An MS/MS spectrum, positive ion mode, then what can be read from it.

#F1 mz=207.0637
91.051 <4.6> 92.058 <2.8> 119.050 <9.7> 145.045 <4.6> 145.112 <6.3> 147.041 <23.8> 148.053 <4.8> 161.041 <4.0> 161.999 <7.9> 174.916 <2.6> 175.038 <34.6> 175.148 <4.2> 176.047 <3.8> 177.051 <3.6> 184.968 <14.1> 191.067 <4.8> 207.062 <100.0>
Ion formula C11H11O4+; adduct and structure open. A better scan would help confirm this. tR 3.3 min.

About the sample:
Sample origin: Citrus sinensis
Mass spectrometer: maXis 4G
Preparation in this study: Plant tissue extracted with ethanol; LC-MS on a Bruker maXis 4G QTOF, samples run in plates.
Hlb disease rating: 3.5
Strain: Temple
Genotype: rootstock: Cleopatra Mandarin
Material: Roots
Title: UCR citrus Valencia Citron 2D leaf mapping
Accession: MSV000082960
